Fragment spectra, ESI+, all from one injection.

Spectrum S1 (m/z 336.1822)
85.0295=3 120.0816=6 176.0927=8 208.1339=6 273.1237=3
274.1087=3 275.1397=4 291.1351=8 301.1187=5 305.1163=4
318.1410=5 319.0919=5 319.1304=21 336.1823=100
By mass alone: 85.0295 C4H5O2+. No confident formula. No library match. Elutes at 3.0 min.

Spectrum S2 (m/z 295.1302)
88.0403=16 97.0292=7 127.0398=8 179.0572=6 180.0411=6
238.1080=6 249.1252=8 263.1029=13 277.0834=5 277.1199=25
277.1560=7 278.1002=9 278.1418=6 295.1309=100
C12H20N2NaO5+; most likely C12H20N2O5 as [M+Na]+. No structure assigned. This ion alone may not settle the call. Elutes at 2.9 min.
Peak assignments: 88.0403 = C3H6NO2+; 97.0292 = C5H5O2+ (C7H15N2NaO3 lost); 127.0398 = C6H7O3+ (C6H13N2NaO2 lost); 263.1029 = C11H16N2NaO4+ (CH4O lost); 277.1199 = C12H18N2NaO4+ (H2O lost); 278.1002 = C12H17NNaO5+ (NH3 lost); 295.1309 = C12H20N2NaO5+ precursor

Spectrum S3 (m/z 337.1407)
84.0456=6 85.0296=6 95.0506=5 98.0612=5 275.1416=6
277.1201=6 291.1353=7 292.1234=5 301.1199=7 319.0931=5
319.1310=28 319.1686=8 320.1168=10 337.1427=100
C16H21N2O6+; most likely C16H20N2O6 as [M+H]+. No structure assigned. Elutes at 2.8 min.
Peak assignments: 84.0456 = C4H6NO+; 85.0296 = C4H5O2+; 95.0506 = C6H7O+; 98.0612 = C5H8NO+; 275.1416 = C15H19N2O3+ (CH2O3 lost); 277.1201 = C14H17N2O4+ (C2H4O2 lost); 291.1353 = C15H19N2O4+ (CH2O2 lost); 301.1199 = C16H17N2O4+ (2 H2O lost); 319.1310 = C16H19N2O5+ (H2O lost); 320.1168 = C16H18NO6+ (NH3 lost); 337.1427 = C16H21N2O6+ precursor

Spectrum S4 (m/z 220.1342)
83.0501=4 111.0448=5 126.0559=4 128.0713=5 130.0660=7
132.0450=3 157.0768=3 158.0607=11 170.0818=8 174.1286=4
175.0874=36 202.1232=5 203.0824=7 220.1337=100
C13H18NO2+; most likely C13H17NO2 as [M+H]+. No structure assigned. Elutes at 2.6 min.

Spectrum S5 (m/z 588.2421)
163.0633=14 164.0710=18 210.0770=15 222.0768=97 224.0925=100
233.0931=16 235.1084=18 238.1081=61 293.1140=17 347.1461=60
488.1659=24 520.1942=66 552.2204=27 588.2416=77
Losses from the precursor: 2 H2O to 552.2204. No confident formula. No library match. Elutes at 2.7 min.

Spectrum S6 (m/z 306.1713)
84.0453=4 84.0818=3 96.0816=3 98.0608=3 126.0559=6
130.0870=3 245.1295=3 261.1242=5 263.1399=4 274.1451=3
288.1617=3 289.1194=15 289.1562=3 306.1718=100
Tentative composition C17H24NO4+. A better scan would help confirm this. Elutes at 2.9 min.
Peak assignments: 84.0453 = C4H6NO+; 84.0818 = C5H10N+; 96.0816 = C6H10N+; 98.0608 = C5H8NO+; 126.0559 = C6H8NO2+ (C11H16O2 lost); 130.0870 = C6H12NO2+ (C11H12O2 lost); 274.1451 = C16H20NO3+ (CH4O lost); 288.1617 = C17H22NO3+ (H2O lost); 306.1718 = C17H24NO4+ precursor

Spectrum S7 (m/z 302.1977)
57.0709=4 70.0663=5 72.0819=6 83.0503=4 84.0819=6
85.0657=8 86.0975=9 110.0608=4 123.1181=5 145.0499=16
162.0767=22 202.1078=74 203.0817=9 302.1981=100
[M+H]+ of C15H27NO5; best candidate, uncertain: CC1(C)CC(O)CC(C)(C)N1CCOC(=O)CCC(=O)O. Elutes at 2.7 min.
Structure candidates for C15H27NO5 [M+H]+, most likely first: CC1(C)CC(O)CC(C)(C)N1CCOC(=O)CCC(=O)O: 0.69; other: 0.31
Peak assignments: 57.0709 = C4H9+; 70.0663 = C4H8N+; 72.0819 = C4H10N+; 83.0503 = C5H7O+; 84.0819 = C5H10N+; 85.0657 = C5H9O+; 86.0975 = C5H12N+; 110.0608 = C6H8NO+ (C9H20O4 lost); 123.1181 = C9H15+ (C6H13NO5 lost); 145.0499 = C6H9O4+ (C9H19NO lost); 162.0767 = C6H12NO4+ (C9H16O lost); 202.1078 = C9H16NO4+ (C6H12O lost); 302.1981 = C15H28NO5+ precursor

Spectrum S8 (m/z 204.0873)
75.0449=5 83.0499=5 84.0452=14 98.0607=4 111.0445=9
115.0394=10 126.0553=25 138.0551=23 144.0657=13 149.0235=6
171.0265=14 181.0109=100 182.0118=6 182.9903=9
Composition C8H14NO5+; not identified further. Some main peaks are unassigned, so the spectrum may be mixed. Elutes at 1.7 min.

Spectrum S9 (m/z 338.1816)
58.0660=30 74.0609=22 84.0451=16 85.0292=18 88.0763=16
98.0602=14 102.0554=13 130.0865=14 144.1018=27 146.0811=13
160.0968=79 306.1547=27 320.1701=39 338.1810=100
C14H28NO8+; most likely C14H27NO8 as [M+H]+. No structure assigned. Likely class: Organooxygen compounds. A better scan would help confirm this. Elutes at 1.8 min.
Peak assignments: 58.0660 = C3H8N+; 74.0609 = C3H8NO+; 84.0451 = C4H6NO+; 85.0292 = C4H5O2+; 88.0763 = C4H10NO+; 98.0602 = C5H8NO+; 102.0554 = C4H8NO2+; 130.0865 = C6H12NO2+; 144.1018 = C7H14NO2+ (C7H14O6 lost); 146.0811 = C6H12NO3+ (C8H16O5 lost); 160.0968 = C7H14NO3+ (C7H14O5 lost); 306.1547 = C13H24NO7+ (CH4O lost); 320.1701 = C14H26NO7+ (H2O lost); 338.1810 = C14H28NO8+ precursor

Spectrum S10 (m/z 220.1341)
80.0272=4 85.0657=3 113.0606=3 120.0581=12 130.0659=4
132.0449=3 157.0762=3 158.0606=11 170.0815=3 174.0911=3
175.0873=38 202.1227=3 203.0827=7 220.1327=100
C13H18NO2+; most likely C13H17NO2 as [M+H]+. No structure assigned. Elutes at 2.8 min.

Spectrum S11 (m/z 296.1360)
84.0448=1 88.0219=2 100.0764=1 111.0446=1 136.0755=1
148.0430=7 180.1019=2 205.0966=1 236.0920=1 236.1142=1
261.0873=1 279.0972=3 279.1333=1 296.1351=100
Losses from the precursor: C2H4O2 to 236.1142. No confident formula. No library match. Elutes at 2.1 min.

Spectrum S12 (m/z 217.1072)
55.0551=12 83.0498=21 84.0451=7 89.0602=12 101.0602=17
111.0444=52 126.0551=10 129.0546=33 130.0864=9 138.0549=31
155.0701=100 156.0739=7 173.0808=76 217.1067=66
Tentatively Lactone G (AA-DEG), O=C1CCCCC(=O)OCCOCCO1 or a related isomer (C10H16O5, [M+H]+). Elutes at 1.6 min.
Structure candidates for C10H16O5 [M+H]+, most likely first: Lactone G (AA-DEG), O=C1CCCCC(=O)OCCOCCO1: 0.35; other: 0.65
Peak assignments: 55.0551 = C4H7+ (C6H10O5 lost); 83.0498 = C5H7O+ (C5H10O4 lost); 89.0602 = C4H9O2+ (C6H8O3 lost); 101.0602 = C5H9O2+ (C5H8O3 lost); 111.0444 = C6H7O2+ (C4H10O3 lost); 129.0546 = C6H9O3+ (C4H8O2 lost); 155.0701 = C8H11O3+ (C2H6O2 lost); 173.0808 = C8H13O4+ (C2H4O lost); 217.1067 = C10H17O5+ precursor

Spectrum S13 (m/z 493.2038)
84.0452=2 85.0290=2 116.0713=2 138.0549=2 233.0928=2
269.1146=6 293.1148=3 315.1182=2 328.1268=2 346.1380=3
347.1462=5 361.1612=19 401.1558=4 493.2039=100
C20H33N2O12+; most likely C20H32N2O12 as [M+H]+. No structure assigned. Elutes at 2.0 min.
Peak assignments: 84.0452 = C4H6NO+; 85.0290 = C4H5O2+; 116.0713 = C5H10NO2+; 138.0549 = C7H8NO2+; 233.0928 = C12H13N2O3+; 269.1146 = C12H17N2O5+; 315.1182 = C13H19N2O7+ (C7H14O5 lost); 328.1268 = C11H22NO10+ (C9H11NO2 lost); 346.1380 = C11H24NO11+ (C9H9NO lost); 347.1462 = C14H23N2O8+ (C6H10O4 lost); 361.1612 = C15H25N2O8+ (C5H8O4 lost); 401.1558 = C17H25N2O9+ (C3H8O3 lost); 493.2039 = C20H33N2O12+ precursor

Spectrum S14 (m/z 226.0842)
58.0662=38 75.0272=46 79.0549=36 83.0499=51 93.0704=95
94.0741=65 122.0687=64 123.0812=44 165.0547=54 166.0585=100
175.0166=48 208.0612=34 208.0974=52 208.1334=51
By mass alone: 58.0662 C3H8N+. No confident formula. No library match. Elutes at 2.2 min.

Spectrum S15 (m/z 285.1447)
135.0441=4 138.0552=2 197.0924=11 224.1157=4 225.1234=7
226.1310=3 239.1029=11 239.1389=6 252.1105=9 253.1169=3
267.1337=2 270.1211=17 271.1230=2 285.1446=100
Likely Palythene, CC=CNC1=C(OC)C(=NCC(=O)O)CC(O)(CO)C1 (C13H20N2O5, [M+H]+). Likely class: Carboxylic acids and derivatives. Elutes at 1.6 min.
Structure candidates for C13H20N2O5 [M+H]+, most likely first: Palythene, CC=CNC1=C(OC)C(=NCC(=O)O)CC(O)(CO)C1: 0.74; other: 0.26
Peak assignments: 135.0441 = C8H7O2+ (C5H14N2O3 lost); 138.0552 = C7H8NO2+ (C6H13NO3 lost); 197.0924 = C9H13N2O3+ (C4H8O2 lost); 225.1234 = C11H17N2O3+ (piece *N=C1CC(O)(CO)CC(NC=CC)=C1OC); 239.1029 = C11H15N2O4+ (C2H6O lost); 239.1389 = C12H19N2O3+ (CH2O2 lost); 253.1169 = C12H17N2O4+ (CH4O lost); 267.1337 = C13H19N2O4+ (H2O lost); 285.1446 = C13H21N2O5+ precursor

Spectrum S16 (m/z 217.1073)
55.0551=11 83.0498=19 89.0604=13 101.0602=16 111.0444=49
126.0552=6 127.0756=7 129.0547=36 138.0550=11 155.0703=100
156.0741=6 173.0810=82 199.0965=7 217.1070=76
Tentatively Lactone G (AA-DEG), O=C1CCCCC(=O)OCCOCCO1 or a related isomer (C10H16O5, [M+H]+). Elutes at 2.3 min.
Structure candidates for C10H16O5 [M+H]+, most likely first: Lactone G (AA-DEG), O=C1CCCCC(=O)OCCOCCO1: 0.36; other: 0.64
Peak assignments: 55.0551 = C4H7+ (C6H10O5 lost); 83.0498 = C5H7O+ (C5H10O4 lost); 89.0604 = C4H9O2+ (C6H8O3 lost); 101.0602 = C5H9O2+ (C5H8O3 lost); 111.0444 = C6H7O2+ (C4H10O3 lost); 127.0756 = C7H11O2+ (C3H6O3 lost); 129.0547 = C6H9O3+ (C4H8O2 lost); 155.0703 = C8H11O3+ (C2H6O2 lost); 173.0810 = C8H13O4+ (C2H4O lost); 199.0965 = C10H15O4+ (H2O lost); 217.1070 = C10H17O5+ precursor

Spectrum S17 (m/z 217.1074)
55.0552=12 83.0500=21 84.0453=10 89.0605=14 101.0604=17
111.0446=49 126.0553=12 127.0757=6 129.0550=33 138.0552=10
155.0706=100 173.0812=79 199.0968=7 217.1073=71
Tentatively Lactone G (AA-DEG), O=C1CCCCC(=O)OCCOCCO1 or a related isomer (C10H16O5, [M+H]+). Elutes at 2.0 min.
Structure candidates for C10H16O5 [M+H]+, most likely first: Lactone G (AA-DEG), O=C1CCCCC(=O)OCCOCCO1: 0.36; other: 0.64
Peak assignments: 55.0552 = C4H7+ (C6H10O5 lost); 83.0500 = C5H7O+ (C5H10O4 lost); 89.0605 = C4H9O2+ (C6H8O3 lost); 101.0604 = C5H9O2+ (C5H8O3 lost); 111.0446 = C6H7O2+ (C4H10O3 lost); 127.0757 = C7H11O2+ (C3H6O3 lost); 129.0550 = C6H9O3+ (C4H8O2 lost); 155.0706 = C8H11O3+ (C2H6O2 lost); 173.0812 = C8H13O4+ (C2H4O lost); 199.0968 = C10H15O4+ (H2O lost); 217.1073 = C10H17O5+ precursor

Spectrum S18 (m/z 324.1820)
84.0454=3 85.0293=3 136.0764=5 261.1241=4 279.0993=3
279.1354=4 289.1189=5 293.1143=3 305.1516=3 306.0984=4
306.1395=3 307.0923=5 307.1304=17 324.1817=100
Tentative composition C17H26NO5+. A better scan would help confirm this. Elutes at 2.9 min.

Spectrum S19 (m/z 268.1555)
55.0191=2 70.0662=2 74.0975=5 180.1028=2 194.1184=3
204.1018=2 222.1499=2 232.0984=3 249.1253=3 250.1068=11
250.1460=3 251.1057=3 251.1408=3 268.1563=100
Tentative composition C14H22NO4+. Elutes at 2.6 min.
Peak assignments: 55.0191 = C3H3O+; 70.0662 = C4H8N+ (C10H14O4 lost); 74.0975 = C4H12N+ (C10H10O4 lost); 180.1028 = C10H14NO2+ (C4H8O2 lost); 194.1184 = C11H16NO2+ (C3H6O2 lost); 204.1018 = C12H14NO2+ (C2H8O2 lost); 222.1499 = C13H20NO2+ (CH2O2 lost); 250.1460 = C14H20NO3+ (H2O lost); 268.1563 = C14H22NO4+ precursor

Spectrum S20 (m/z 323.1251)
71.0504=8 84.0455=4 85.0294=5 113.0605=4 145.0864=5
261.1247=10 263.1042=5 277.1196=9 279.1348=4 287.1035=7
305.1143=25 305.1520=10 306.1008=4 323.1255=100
C15H19N2O6+; most likely C15H18N2O6 as [M+H]+. No structure assigned. Elutes at 2.8 min.
Peak assignments: 71.0504 = C4H7O+; 84.0455 = C4H6NO+; 85.0294 = C4H5O2+; 113.0605 = C6H9O2+; 145.0864 = C7H13O3+ (C8H6N2O3 lost); 261.1247 = C14H17N2O3+ (CH2O3 lost); 263.1042 = C13H15N2O4+ (C2H4O2 lost); 277.1196 = C14H17N2O4+ (CH2O2 lost); 279.1348 = C14H19N2O4+ (CO2 lost); 287.1035 = C15H15N2O4+ (2 H2O lost); 305.1143 = C15H17N2O5+ (H2O lost); 306.1008 = C15H16NO6+ (NH3 lost); 323.1255 = C15H19N2O6+ precursor

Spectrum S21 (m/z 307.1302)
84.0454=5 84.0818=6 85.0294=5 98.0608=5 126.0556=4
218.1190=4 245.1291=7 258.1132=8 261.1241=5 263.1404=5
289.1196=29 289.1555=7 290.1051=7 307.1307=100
Tentative composition C15H19N2O5+. Elutes at 2.9 min.
Peak assignments: 84.0454 = C4H6NO+; 84.0818 = C5H10N+; 85.0294 = C4H5O2+; 98.0608 = C5H8NO+; 126.0556 = C6H8NO2+ (C9H11NO3 lost); 218.1190 = C13H16NO2+ (C2H3NO3 lost); 245.1291 = C14H17N2O2+ (CH2O3 lost); 261.1241 = C14H17N2O3+ (CH2O2 lost); 263.1404 = C14H19N2O3+ (CO2 lost); 289.1196 = C15H17N2O4+ (H2O lost); 290.1051 = C15H16NO5+ (NH3 lost); 307.1307 = C15H19N2O5+ precursor

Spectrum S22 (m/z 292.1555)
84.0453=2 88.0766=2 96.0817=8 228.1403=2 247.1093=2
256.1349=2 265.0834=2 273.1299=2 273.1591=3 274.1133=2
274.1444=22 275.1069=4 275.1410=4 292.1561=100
C16H22NO4+; most likely C16H21NO4 as [M+H]+. No structure assigned. Elutes at 2.9 min.
Peak assignments: 84.0453 = C4H6NO+; 88.0766 = C4H10NO+; 96.0817 = C6H10N+ (C10H12O4 lost); 228.1403 = C15H18NO+ (CH2O2 + H2O lost); 256.1349 = C16H18NO2+ (2 H2O lost); 274.1444 = C16H20NO3+ (H2O lost); 292.1561 = C16H22NO4+ precursor

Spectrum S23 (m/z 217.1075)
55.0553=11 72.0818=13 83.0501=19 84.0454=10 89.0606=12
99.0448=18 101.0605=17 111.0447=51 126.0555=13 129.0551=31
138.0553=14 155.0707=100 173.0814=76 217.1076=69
Tentatively Lactone G (AA-DEG), O=C1CCCCC(=O)OCCOCCO1 or a related isomer (C10H16O5, [M+H]+). Elutes at 1.8 min.
Structure candidates for C10H16O5 [M+H]+, most likely first: Lactone G (AA-DEG), O=C1CCCCC(=O)OCCOCCO1: 0.35; other: 0.65
Peak assignments: 55.0553 = C4H7+ (C6H10O5 lost); 83.0501 = C5H7O+ (C5H10O4 lost); 89.0606 = C4H9O2+ (C6H8O3 lost); 99.0448 = C5H7O2+ (C5H10O3 lost); 101.0605 = C5H9O2+ (C5H8O3 lost); 111.0447 = C6H7O2+ (C4H10O3 lost); 129.0551 = C6H9O3+ (C4H8O2 lost); 155.0707 = C8H11O3+ (C2H6O2 lost); 173.0814 = C8H13O4+ (C2H4O lost); 217.1076 = C10H17O5+ precursor

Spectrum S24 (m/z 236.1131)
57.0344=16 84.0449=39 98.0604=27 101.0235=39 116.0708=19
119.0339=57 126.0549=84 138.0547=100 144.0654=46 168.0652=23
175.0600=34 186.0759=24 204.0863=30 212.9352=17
Tentatively Methyl 2-acetamido-2-deoxy-glucopyranoside, COC1OC(CO)C(O)C(O)C1NC(C)=O or a related isomer (C9H17NO6, [M+H]+). Likely class: Organooxygen compounds. Elutes at 1.5 min.
Peak assignments: 57.0344 = C3H5O+ (C6H13NO5 lost); 84.0449 = C4H6NO+ (C5H12O5 lost); 98.0604 = C5H8NO+ (C4H10O5 lost); 101.0235 = C4H5O3+ (C5H13NO3 lost); 116.0708 = C5H10NO2+ (C4H8O4 lost); 119.0339 = C4H7O4+ (C5H11NO2 lost); 126.0549 = C6H8NO2+ (C3H10O4 lost); 138.0547 = C7H8NO2+ (C2H10O4 lost); 144.0654 = C6H10NO3+ (C3H8O3 lost); 168.0652 = C8H10NO3+ (CH8O3 lost); 175.0600 = C7H11O5+ (C2H7NO lost); 186.0759 = C8H12NO4+ (CH6O2 lost); 204.0863 = C8H14NO5+ (CH4O lost)

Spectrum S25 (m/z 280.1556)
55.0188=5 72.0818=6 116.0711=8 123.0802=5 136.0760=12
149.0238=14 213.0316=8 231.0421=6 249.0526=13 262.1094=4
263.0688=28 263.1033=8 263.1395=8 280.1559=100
Tentative composition C15H22NO4+. A better scan would help confirm this. Elutes at 2.7 min.

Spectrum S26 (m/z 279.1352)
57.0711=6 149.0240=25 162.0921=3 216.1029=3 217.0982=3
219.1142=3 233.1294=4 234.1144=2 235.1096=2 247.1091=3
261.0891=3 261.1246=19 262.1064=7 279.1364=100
C14H19N2O4+; most likely C14H18N2O4 as [M+H]+. No structure assigned. Elutes at 3.0 min.
Peak assignments: 57.0711 = C4H9+; 149.0240 = C8H5O3+ (C6H14N2O lost); 162.0921 = C10H12NO+ (C4H7NO3 lost); 216.1029 = C13H14NO2+ (CH5NO2 lost); 217.0982 = C12H13N2O2+ (C2H6O2 lost); 219.1142 = C12H15N2O2+ (C2H4O2 lost); 233.1294 = C13H17N2O2+ (CH2O2 lost); 234.1144 = C13H16NO3+ (CH3NO lost); 235.1096 = C12H15N2O3+ (C2H4O lost); 247.1091 = C13H15N2O3+ (CH4O lost); 261.1246 = C14H17N2O3+ (H2O lost); 262.1064 = C14H16NO4+ (NH3 lost); 279.1364 = C14H19N2O4+ precursor

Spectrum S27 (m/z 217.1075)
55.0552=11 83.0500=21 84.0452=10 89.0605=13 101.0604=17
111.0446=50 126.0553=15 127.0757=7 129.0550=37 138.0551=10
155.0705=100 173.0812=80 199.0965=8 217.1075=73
Tentatively Lactone G (AA-DEG), O=C1CCCCC(=O)OCCOCCO1 or a related isomer (C10H16O5, [M+H]+). Elutes at 2.5 min.
Structure candidates for C10H16O5 [M+H]+, most likely first: Lactone G (AA-DEG), O=C1CCCCC(=O)OCCOCCO1: 0.36; other: 0.64
Peak assignments: 55.0552 = C4H7+ (C6H10O5 lost); 83.0500 = C5H7O+ (C5H10O4 lost); 89.0605 = C4H9O2+ (C6H8O3 lost); 101.0604 = C5H9O2+ (C5H8O3 lost); 111.0446 = C6H7O2+ (C4H10O3 lost); 127.0757 = C7H11O2+ (C3H6O3 lost); 129.0550 = C6H9O3+ (C4H8O2 lost); 155.0705 = C8H11O3+ (C2H6O2 lost); 173.0812 = C8H13O4+ (C2H4O lost); 199.0965 = C10H15O4+ (H2O lost); 217.1075 = C10H17O5+ precursor

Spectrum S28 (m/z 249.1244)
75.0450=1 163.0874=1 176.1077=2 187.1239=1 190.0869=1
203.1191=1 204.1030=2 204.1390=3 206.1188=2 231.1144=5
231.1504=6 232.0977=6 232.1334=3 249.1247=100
Tentative composition C13H17N2O3+. Elutes at 2.8 min.
Peak assignments: 75.0450 = C3H7O2+ (C10H10N2O lost); 163.0874 = C9H11N2O+ (C4H6O2 lost); 176.1077 = C11H14NO+ (C2H3NO2 lost); 187.1239 = C12H15N2+ (CH2O3 lost); 190.0869 = C11H12NO2+ (C2H5NO lost); 203.1191 = C12H15N2O+ (CH2O2 lost); 204.1030 = C12H14NO2+ (CH3NO lost); 206.1188 = C12H16NO2+ (HNCO lost); 231.1144 = C13H15N2O2+ (H2O lost); 232.0977 = C13H14NO3+ (NH3 lost); 249.1247 = C13H17N2O3+ precursor

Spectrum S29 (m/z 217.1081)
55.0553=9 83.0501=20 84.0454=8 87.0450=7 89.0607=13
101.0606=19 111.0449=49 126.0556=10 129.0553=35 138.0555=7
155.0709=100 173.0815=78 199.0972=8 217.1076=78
Tentatively Lactone G (AA-DEG), O=C1CCCCC(=O)OCCOCCO1 or a related isomer (C10H16O5, [M+H]+). Elutes at 2.8 min.
Structure candidates for C10H16O5 [M+H]+, most likely first: Lactone G (AA-DEG), O=C1CCCCC(=O)OCCOCCO1: 0.36; other: 0.64
Peak assignments: 55.0553 = C4H7+ (C6H10O5 lost); 83.0501 = C5H7O+ (C5H10O4 lost); 87.0450 = C4H7O2+ (C6H10O3 lost); 89.0607 = C4H9O2+ (C6H8O3 lost); 101.0606 = C5H9O2+ (C5H8O3 lost); 111.0449 = C6H7O2+ (C4H10O3 lost); 129.0553 = C6H9O3+ (C4H8O2 lost); 155.0709 = C8H11O3+ (C2H6O2 lost); 173.0815 = C8H13O4+ (C2H4O lost); 199.0972 = C10H15O4+ (H2O lost); 217.1076 = C10H17O5+ precursor

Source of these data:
Listed for the study as a whole: Synechococcus, environmental samples
MS platform: Q Exactive
Method: Pos mode, MS2
Project: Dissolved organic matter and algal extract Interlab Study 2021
